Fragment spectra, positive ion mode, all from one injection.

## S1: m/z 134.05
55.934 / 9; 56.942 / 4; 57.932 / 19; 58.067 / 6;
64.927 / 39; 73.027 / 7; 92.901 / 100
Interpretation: Reads as inorganic or metal-containing ion. Eluted at 685 s.

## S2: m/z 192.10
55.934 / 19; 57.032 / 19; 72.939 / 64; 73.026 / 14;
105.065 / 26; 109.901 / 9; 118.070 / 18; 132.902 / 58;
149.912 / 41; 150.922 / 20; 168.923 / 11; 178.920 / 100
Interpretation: Reads as inorganic or metal-containing ion. This scan alone may not settle the call. Eluted at 685 s.

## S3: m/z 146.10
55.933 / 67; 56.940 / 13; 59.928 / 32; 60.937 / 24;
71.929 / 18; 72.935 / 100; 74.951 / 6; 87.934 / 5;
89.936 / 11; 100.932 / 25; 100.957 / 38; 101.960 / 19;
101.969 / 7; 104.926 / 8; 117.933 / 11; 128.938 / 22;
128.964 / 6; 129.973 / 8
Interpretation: Reads as inorganic or metal-containing ion. Eluted at 685 s.

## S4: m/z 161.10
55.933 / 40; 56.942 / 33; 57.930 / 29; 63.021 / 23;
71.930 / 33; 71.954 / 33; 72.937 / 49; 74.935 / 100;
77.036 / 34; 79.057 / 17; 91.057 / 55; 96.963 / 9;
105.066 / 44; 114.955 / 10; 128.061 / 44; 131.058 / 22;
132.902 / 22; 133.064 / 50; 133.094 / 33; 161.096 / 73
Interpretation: Reads as inorganic or metal-containing ion. This scan alone may not settle the call. Eluted at 686 s.

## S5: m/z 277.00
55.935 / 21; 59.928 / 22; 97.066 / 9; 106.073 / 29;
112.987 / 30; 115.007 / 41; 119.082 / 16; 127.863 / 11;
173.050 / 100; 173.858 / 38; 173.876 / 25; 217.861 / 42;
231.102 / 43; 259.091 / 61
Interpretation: Reads as inorganic or metal-containing ion. This scan alone may not settle the call. Eluted at 686 s.

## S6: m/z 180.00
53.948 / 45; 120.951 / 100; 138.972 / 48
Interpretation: Reads as inorganic or metal-containing ion. This scan alone may not settle the call. Eluted at 686 s.

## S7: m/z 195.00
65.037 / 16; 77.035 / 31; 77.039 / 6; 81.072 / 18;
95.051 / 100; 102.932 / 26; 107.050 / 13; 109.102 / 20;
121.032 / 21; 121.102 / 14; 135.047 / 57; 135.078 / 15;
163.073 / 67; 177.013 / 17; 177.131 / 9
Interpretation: Not annotated. Eluted at 686 s.

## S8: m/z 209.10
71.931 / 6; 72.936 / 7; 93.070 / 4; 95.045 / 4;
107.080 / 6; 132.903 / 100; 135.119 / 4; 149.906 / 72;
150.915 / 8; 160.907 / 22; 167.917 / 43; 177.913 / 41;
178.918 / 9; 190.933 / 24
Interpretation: Reads as inorganic or metal-containing ion. Eluted at 686 s.

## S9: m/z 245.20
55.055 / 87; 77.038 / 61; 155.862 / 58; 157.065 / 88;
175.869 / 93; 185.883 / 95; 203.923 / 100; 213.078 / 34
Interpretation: Reads as inorganic or metal-containing ion. This scan alone may not settle the call. Eluted at 686 s.

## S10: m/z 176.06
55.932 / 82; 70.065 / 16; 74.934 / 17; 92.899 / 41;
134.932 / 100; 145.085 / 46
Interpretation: Reads as inorganic or metal-containing ion. This scan alone may not settle the call. Eluted at 687 s.

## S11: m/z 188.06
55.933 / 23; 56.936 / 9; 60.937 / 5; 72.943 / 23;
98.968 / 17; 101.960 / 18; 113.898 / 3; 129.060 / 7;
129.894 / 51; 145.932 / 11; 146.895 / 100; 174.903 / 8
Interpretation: Reads as inorganic or metal-containing ion. Eluted at 687 s.

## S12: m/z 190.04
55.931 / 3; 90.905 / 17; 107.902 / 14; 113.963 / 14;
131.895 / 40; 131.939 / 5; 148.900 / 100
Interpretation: Reads as inorganic or metal-containing ion. Eluted at 687 s.

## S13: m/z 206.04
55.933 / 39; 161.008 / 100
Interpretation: Reads as inorganic or metal-containing ion. This scan alone may not settle the call. Eluted at 687 s.

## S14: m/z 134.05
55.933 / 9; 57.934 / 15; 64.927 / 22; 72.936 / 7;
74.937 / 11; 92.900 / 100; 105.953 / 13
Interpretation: Reads as inorganic or metal-containing ion. Eluted at 687 s.

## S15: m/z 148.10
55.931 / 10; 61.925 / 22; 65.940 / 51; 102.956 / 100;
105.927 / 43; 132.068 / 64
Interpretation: Reads as inorganic or metal-containing ion. This scan alone may not settle the call. Eluted at 687 s.

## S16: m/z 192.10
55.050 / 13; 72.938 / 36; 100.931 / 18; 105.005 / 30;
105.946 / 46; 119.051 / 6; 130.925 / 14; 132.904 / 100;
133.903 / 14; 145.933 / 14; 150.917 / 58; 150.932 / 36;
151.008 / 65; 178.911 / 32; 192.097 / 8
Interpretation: Reads as inorganic or metal-containing ion. This scan alone may not settle the call. Eluted at 688 s.

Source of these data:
Organism or sample type: Mus musculus
Mass spectrometer: ABI Sciex 5600 TripleTOF
Run details: material: serum; genotype: wild type; treatment: PCB126; chromatography: Reversed phase; ACQUITY UPLC BEH C18 (100 x 2.1mm,1.7um)
Data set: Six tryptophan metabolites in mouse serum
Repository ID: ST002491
